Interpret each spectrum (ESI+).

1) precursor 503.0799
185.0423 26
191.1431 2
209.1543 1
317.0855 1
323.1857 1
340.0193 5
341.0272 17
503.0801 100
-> [M+Na]+ of C21H20O13; a weak lead is Myricetin-3-O-galactoside, O=c1c(OC2OC(CO)C(O)C(O)C2O)c(-c2cc(O)c(O)c(O)c2)oc2cc(O)cc(O)c12 or something close to it. Class: Flavonoids. Estimated probability 0.65. Elutes at 4.2 min.
Fragment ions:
185.0423 = C6H10NaO5+
340.0193 = C15H9NaO8+•
341.0272 = C15H10NaO8+
503.0801 = precursor
Possible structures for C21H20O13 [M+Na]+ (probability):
0.65 Myricetin-3-O-galactoside, O=c1c(OC2OC(CO)C(O)C(O)C2O)c(-c2cc(O)c(O)c(O)c2)oc2cc(O)cc(O)c12
0.35 other

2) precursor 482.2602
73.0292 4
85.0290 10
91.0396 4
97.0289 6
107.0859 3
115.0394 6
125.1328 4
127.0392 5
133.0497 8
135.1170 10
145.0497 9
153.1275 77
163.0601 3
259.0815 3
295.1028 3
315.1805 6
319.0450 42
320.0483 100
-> Ion C21H40NO11+, likely [M+NH4]+ of C21H36O11; structure open. Some main peaks are unassigned, so the spectrum may be mixed. Elutes at 4.3 min.

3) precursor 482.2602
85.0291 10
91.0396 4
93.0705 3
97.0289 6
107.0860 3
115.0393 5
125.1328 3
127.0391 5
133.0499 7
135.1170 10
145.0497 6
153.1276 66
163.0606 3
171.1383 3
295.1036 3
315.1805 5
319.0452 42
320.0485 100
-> Ion C21H40NO11+, likely [M+NH4]+ of C21H36O11; structure open. Some main peaks are unassigned, so the spectrum may be mixed. Elutes at 4.3 min.

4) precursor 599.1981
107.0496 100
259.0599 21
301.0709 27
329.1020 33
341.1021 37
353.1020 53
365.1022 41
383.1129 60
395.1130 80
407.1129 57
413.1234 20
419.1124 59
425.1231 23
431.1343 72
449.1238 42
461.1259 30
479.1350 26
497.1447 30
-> Likely Phloretin + C-Hex, C-Hex, O=C(CCc1ccc(O)cc1)c1c(O)c(C2OC(CO)C(O)C(O)C2O)c(O)c(C2OC(CO)C(O)C(O)C2O)c1O (C27H34O15, [M+H]+). Estimated probability 0.75. Elutes at 4.4 min.
Fragment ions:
107.0496 = C7H7O+ hydroxybenzyl
259.0599 = C14H11O5+
301.0709 = C16H13O6+
329.1020 = C18H17O6+
341.1021 = C19H17O6+
419.1124 = C24H19O7+
431.1343 = C22H23O9+
449.1238 = C25H21O8+
479.1350 = C26H23O9+
497.1447 = C26H25O10+
Possible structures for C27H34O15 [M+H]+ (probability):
0.75 Phloretin + C-Hex, C-Hex, O=C(CCc1ccc(O)cc1)c1c(O)c(C2OC(CO)C(O)C(O)C2O)c(O)c(C2OC(CO)C(O)C(O)C2O)c1O
0.04 O=C(CCc1cc(C2OC(CO)C(O)C(O)C2O)c(O)c(C2OC(CO)C(O)C(O)C2O)c1)c1c(O)cc(O)cc1O
0.21 other

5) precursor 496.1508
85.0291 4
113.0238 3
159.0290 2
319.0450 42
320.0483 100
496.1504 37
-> Formula candidates: C23H27N3NaO6S+ (score 0.13, explains 100%). Elutes at 4.4 min.

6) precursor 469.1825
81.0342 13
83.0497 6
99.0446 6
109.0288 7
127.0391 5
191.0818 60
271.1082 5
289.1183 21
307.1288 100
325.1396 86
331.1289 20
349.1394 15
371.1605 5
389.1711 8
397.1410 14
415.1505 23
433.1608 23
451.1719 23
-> Tentative composition C21H29N2O10+. Estimated probability 0.85. Elutes at 4.4 min.
Fragment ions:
81.0342 = C5H5O+
83.0497 = C5H7O+
99.0446 = C5H7O2+
109.0288 = C6H5O2+
127.0391 = C6H7O3+
191.0818 = C10H11N2O2+
271.1082 = C15H15N2O3+
289.1183 = C15H17N2O4+
307.1288 = C15H19N2O5+
325.1396 = C15H21N2O6+
331.1289 = C17H19N2O5+
349.1394 = C17H21N2O6+
371.1605 = C20H23N2O5+
389.1711 = C20H25N2O6+
397.1410 = C21H21N2O6+
415.1505 = C21H23N2O7+
433.1608 = C21H25N2O8+
451.1719 = C21H27N2O9+

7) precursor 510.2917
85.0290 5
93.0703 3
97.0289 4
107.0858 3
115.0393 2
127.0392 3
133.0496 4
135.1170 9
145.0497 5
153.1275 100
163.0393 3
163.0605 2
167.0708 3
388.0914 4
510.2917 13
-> Tentative composition C23H44NO11+. Estimated probability 0.61. Elutes at 4.4 min.
Fragment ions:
85.0290 = C4H5O2+
135.1170 = C10H15+
145.0497 = C6H9O4+
153.1275 = C10H17O+
510.2917 = precursor

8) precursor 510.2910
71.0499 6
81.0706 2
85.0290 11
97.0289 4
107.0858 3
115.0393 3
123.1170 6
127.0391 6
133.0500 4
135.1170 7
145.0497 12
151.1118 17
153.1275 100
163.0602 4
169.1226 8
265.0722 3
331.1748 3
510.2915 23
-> Tentative composition C23H44NO11+. Estimated probability 0.62. Elutes at 4.5 min.
Fragment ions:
71.0499 = C4H7O+
85.0290 = C4H5O2+
97.0289 = C5H5O2+
123.1170 = C9H15+
127.0391 = C6H7O3+
133.0500 = C5H9O4+
135.1170 = C10H15+
145.0497 = C6H9O4+
151.1118 = C10H15O+
153.1275 = C10H17O+
163.0602 = C6H11O5+
169.1226 = C10H17O2+
510.2915 = precursor

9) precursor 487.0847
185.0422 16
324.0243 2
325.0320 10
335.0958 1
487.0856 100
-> [M+Na]+ of C21H20O12; a weak lead is Hyperoside, O=c1c(OC2OC(CO)C(O)C(O)C2O)c(-c2ccc(O)c(O)c2)oc2cc(O)cc(O)c12 or something close to it. Class: Flavonoids. Estimated probability 0.65. Elutes at 4.5 min.
Fragment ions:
185.0422 = C6H10NaO5+
324.0243 = C15H9NaO7+•
325.0320 = C15H10NaO7+
487.0856 = precursor
Possible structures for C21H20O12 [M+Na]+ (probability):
0.65 Hyperoside, O=c1c(OC2OC(CO)C(O)C(O)C2O)c(-c2ccc(O)c(O)c2)oc2cc(O)cc(O)c12
0.08 Isoquercitroside, O=c1c(OC2OC(C(O)CO)C(O)C2O)c(-c2ccc(O)c(O)c2)oc2cc(O)cc(O)c12
0.27 other

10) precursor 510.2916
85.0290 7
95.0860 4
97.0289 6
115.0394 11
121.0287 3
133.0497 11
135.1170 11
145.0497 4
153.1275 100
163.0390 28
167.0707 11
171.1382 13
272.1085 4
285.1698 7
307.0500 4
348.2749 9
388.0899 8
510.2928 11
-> Composition C23H44NO11+; not identified further. A better scan would help confirm this. Estimated probability 0.93. Elutes at 4.6 min.
Fragment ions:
85.0290 = C4H5O2+
95.0860 = C7H11+
97.0289 = C5H5O2+
115.0394 = C5H7O3+
133.0497 = C5H9O4+
135.1170 = C10H15+
145.0497 = C6H9O4+
153.1275 = C10H17O+
163.0390 = C9H7O3+
167.0707 = C9H11O3+
171.1382 = C10H19O2+
285.1698 = C15H25O5+
348.2749 = C18H38NO5+
510.2928 = precursor

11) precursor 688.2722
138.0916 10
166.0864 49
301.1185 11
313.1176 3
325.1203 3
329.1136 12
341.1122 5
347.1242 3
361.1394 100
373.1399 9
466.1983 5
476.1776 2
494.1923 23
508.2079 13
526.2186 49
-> Tentative composition C33H42N3O13+. Estimated probability 0.74. Elutes at 4.6 min.
Fragment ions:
138.0916 = C8H12NO+
166.0864 = C9H12NO2+
301.1185 = C16H17N2O4+
329.1136 = C17H17N2O5+
361.1394 = C18H21N2O6+
373.1399 = C19H21N2O6+
466.1983 = C25H28N3O6+
494.1923 = C26H28N3O7+
508.2079 = C27H30N3O7+
526.2186 = C27H32N3O8+

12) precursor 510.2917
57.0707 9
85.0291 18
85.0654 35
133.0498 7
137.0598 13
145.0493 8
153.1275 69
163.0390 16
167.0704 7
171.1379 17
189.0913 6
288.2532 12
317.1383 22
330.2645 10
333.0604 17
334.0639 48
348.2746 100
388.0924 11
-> Composition C23H44NO11+; not identified further. A better scan would help confirm this. Estimated probability 0.93. Elutes at 4.6 min.
Fragment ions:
57.0707 = C4H9+
85.0291 = C4H5O2+
85.0654 = C5H9O+
133.0498 = C5H9O4+
137.0598 = C8H9O2+
145.0493 = C6H9O4+
153.1275 = C10H17O+
163.0390 = C9H7O3+
167.0704 = C9H11O3+
171.1379 = C10H19O2+
189.0913 = C12H13O2+
288.2532 = C16H34NO3+
330.2645 = C18H36NO4+
348.2746 = C18H38NO5+

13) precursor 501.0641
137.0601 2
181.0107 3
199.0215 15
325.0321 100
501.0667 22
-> Likely Quercetin-3-O-glucuronide, O=C(O)C1OC(Oc2c(-c3ccc(O)c(O)c3)oc3cc(O)cc(O)c3c2=O)C(O)C(O)C1O or a close isomer (C21H18O13, [M+Na]+). Class: Flavonoids. Estimated probability 0.84. Elutes at 4.6 min.
Fragment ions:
199.0215 = C6H8NaO6+
325.0321 = C15H10NaO7+
501.0667 = precursor
Possible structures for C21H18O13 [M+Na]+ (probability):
0.84 Quercetin-3-O-glucuronide, O=C(O)C1OC(Oc2c(-c3ccc(O)c(O)c3)oc3cc(O)cc(O)c3c2=O)C(O)C(O)C1O
0.16 other

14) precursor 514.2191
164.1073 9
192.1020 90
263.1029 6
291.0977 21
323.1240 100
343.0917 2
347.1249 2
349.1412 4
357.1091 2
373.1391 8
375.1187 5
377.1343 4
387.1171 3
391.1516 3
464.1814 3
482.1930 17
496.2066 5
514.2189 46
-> Tentative composition C26H32N3O8+. Estimated probability 0.51. Elutes at 4.7 min.
Fragment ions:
164.1073 = C10H14NO+
192.1020 = C11H14NO2+
263.1029 = C13H15N2O4+
291.0977 = C14H15N2O5+
323.1240 = C15H19N2O6+
373.1391 = C19H21N2O6+
375.1187 = C18H19N2O7+
482.1930 = C25H28N3O7+
496.2066 = C26H30N3O7+
514.2189 = precursor

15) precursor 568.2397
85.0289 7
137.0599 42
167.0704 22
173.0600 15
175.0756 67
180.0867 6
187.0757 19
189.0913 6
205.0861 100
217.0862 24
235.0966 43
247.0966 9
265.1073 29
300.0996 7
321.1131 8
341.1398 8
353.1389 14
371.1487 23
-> [M+NH4]+ of C27H34O12; a weak lead is Isoeucommin A, COc1cc(C2OCC3C(c4cc(OC)c(O)c(OC)c4)OCC23)ccc1OC1OC(CO)C(O)C(O)C1O or something close to it. Class: Lignan glycosides. Estimated probability 0.52. Elutes at 4.7 min.
Fragment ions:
85.0289 = C4H5O2+
137.0599 = C8H9O2+
167.0704 = C9H11O3+
173.0600 = C11H9O2+
175.0756 = C11H11O2+
180.0867 = C6H14NO5+
187.0757 = C12H11O2+
189.0913 = C12H13O2+
205.0861 = C12H13O3+
217.0862 = C13H13O3+
235.0966 = C13H15O4+
247.0966 = C14H15O4+
265.1073 = C14H17O5+
341.1398 = C20H21O5+
371.1487 = C21H23O6+
Possible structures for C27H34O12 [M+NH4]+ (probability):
0.26 Isoeucommin A, COc1cc(C2OCC3C(c4cc(OC)c(O)c(OC)c4)OCC23)ccc1OC1OC(CO)C(O)C(O)C1O
0.11 Eucommin A, COc1cc(C2OCC3C(c4cc(OC)c(OC5OC(CO)C(O)C(O)C5O)c(OC)c4)OCC23)ccc1O
0.63 other

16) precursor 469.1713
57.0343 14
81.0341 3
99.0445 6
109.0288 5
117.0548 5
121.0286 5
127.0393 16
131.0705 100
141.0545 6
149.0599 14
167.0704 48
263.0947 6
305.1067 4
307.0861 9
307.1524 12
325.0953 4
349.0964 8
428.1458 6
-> Tentative composition C22H29O11+. Estimated probability 0.51. Elutes at 4.8 min.
Fragment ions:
57.0343 = C3H5O+
99.0445 = C5H7O2+
109.0288 = C6H5O2+
117.0548 = C5H9O3+
121.0286 = C7H5O2+
127.0393 = C6H7O3+
131.0705 = C6H11O3+
141.0545 = C7H9O3+
149.0599 = C9H9O2+
167.0704 = C9H11O3+

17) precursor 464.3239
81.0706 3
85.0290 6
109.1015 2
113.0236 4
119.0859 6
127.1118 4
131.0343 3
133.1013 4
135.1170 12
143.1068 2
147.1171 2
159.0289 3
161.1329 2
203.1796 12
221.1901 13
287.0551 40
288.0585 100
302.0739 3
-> Tentative composition C23H46NO8+. Some main peaks are unassigned, so the spectrum may be mixed. Elutes at 4.9 min.

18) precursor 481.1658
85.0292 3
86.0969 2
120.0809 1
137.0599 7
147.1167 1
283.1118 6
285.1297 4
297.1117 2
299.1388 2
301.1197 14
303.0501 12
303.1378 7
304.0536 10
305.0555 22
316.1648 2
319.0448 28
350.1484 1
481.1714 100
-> Tentative composition C21H30NaO11+. A better scan would help confirm this. Estimated probability 0.59. Elutes at 4.9 min.
Fragment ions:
85.0292 = C4H5O2+
137.0599 = C8H9O2+
319.0448 = C13H12NaO8+
481.1714 = precursor

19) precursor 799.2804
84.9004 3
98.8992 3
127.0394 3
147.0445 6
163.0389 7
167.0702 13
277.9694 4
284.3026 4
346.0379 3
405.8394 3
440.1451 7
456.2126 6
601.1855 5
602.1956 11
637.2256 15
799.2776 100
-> Ion C38H48NaO17+, likely [M+Na]+ of C38H48O17; structure open. Class: Lignan glycosides. A better scan would help confirm this. Estimated probability 0.88. Elutes at 4.9 min.
Fragment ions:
127.0394 = C6H7O3+
147.0445 = C9H7O2+
163.0389 = C9H7O3+
167.0702 = C9H11O3+
440.1451 = C22H25NaO8+•
456.2126 = C24H33NaO7+•
637.2256 = C32H38NaO12+
799.2776 = precursor

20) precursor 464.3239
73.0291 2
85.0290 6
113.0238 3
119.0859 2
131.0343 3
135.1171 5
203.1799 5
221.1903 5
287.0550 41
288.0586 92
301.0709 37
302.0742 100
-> Tentative composition C23H46NO8+. A better scan would help confirm this. Some main peaks are unassigned, so the spectrum may be mixed. Elutes at 4.9 min.

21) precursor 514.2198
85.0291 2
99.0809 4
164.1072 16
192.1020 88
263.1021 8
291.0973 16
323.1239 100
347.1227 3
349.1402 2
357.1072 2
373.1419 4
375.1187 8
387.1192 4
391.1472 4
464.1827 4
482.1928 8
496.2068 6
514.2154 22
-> Tentative composition C26H32N3O8+. Estimated probability 0.51. Elutes at 4.9 min.
Fragment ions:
164.1072 = C10H14NO+
192.1020 = C11H14NO2+
263.1021 = C13H15N2O4+
291.0973 = C14H15N2O5+
323.1239 = C15H19N2O6+
373.1419 = C19H21N2O6+
375.1187 = C18H19N2O7+
387.1192 = C19H19N2O7+
464.1827 = C25H26N3O6+
482.1928 = C25H28N3O7+
496.2068 = C26H30N3O7+
514.2154 = precursor

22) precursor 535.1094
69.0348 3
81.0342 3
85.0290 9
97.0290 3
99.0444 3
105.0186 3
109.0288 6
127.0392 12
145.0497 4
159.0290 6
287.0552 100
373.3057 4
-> Likely UNII-Y21Y84KXUM, O=C(O)CC(=O)OCC1OC(Oc2c(-c3ccc(O)cc3)oc3cc(O)cc(O)c3c2=O)C(O)C(O)C1O or a close isomer (C24H22O14, [M+H]+). Class: Flavonoids. Estimated probability 0.76. Elutes at 5.0 min.
Fragment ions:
85.0290 = C4H5O2+
109.0288 = C6H5O2+
127.0392 = C6H7O3+
159.0290 = C6H7O5+
287.0552 = C15H11O6+
Possible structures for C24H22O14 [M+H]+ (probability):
0.76 UNII-Y21Y84KXUM, O=C(O)CC(=O)OCC1OC(Oc2c(-c3ccc(O)cc3)oc3cc(O)cc(O)c3c2=O)C(O)C(O)C1O
0.24 other

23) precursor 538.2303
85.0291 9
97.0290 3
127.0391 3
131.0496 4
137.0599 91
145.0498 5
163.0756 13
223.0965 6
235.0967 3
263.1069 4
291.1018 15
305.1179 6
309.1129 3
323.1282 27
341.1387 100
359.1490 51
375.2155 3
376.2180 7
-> [M+NH4]+ of C26H32O11; a weak lead is Matairesinoside, COc1cc(CC2COC(=O)C2Cc2ccc(OC3OC(CO)C(O)C(O)C3O)c(OC)c2)ccc1O or something close to it. Class: Lignan glycosides. Estimated probability 0.53. Elutes at 5.0 min.
Fragment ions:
85.0291 = C4H5O2+
137.0599 = C8H9O2+
145.0498 = C6H9O4+
163.0756 = C10H11O2+
223.0965 = C12H15O4+
291.1018 = C19H15O3+
341.1387 = C20H21O5+
359.1490 = C20H23O6+
Possible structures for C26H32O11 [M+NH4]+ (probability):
0.53 Matairesinoside, COc1cc(CC2COC(=O)C2Cc2ccc(OC3OC(CO)C(O)C(O)C3O)c(OC)c2)ccc1O
0.08 Styraxlignolide d, COc1cc(CC2C(=O)OCC2Cc2ccc(OC3OC(CO)C(O)C(O)C3O)c(OC)c2)ccc1O
0.39 other

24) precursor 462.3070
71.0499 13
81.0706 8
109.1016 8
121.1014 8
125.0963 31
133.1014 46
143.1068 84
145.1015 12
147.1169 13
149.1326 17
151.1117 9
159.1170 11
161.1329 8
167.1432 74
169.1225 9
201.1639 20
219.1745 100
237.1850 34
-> Ion C23H44NO8+, likely [M+NH4]+ of C23H40O8; structure open. Estimated probability 0.81. Elutes at 5.0 min.
Fragment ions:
71.0499 = C4H7O+
81.0706 = C6H9+
109.1016 = C8H13+
121.1014 = C9H13+
125.0963 = C8H13O+
133.1014 = C10H13+
143.1068 = C8H15O2+
145.1015 = C11H13+
147.1169 = C11H15+
149.1326 = C11H17+
151.1117 = C10H15O+
159.1170 = C12H15+
161.1329 = C12H17+
167.1432 = C11H19O+
169.1225 = C10H17O2+
201.1639 = C15H21+
219.1745 = C15H23O+
237.1850 = C15H25O2+

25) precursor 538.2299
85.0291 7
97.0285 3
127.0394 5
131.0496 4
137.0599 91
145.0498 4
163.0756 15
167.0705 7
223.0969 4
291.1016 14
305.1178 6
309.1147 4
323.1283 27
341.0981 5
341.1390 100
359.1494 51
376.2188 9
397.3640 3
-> [M+NH4]+ of C26H32O11; a weak lead is Matairesinoside, COc1cc(CC2COC(=O)C2Cc2ccc(OC3OC(CO)C(O)C(O)C3O)c(OC)c2)ccc1O or something close to it. Estimated probability 0.52. Elutes at 5.0 min.
Fragment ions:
85.0291 = C4H5O2+
127.0394 = C6H7O3+
137.0599 = C8H9O2+
145.0498 = C6H9O4+
163.0756 = C10H11O2+
167.0705 = C9H11O3+
223.0969 = C12H15O4+
291.1016 = C19H15O3+
341.1390 = C20H21O5+
359.1494 = C20H23O6+
Possible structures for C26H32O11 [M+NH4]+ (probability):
0.52 Matairesinoside, COc1cc(CC2COC(=O)C2Cc2ccc(OC3OC(CO)C(O)C(O)C3O)c(OC)c2)ccc1O
0.08 Styraxlignolide d, COc1cc(CC2C(=O)OCC2Cc2ccc(OC3OC(CO)C(O)C(O)C3O)c(OC)c2)ccc1O
0.40 other

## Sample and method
Sample origin: Betula populifolia
Instrument: Orbitrap Fusion
Sample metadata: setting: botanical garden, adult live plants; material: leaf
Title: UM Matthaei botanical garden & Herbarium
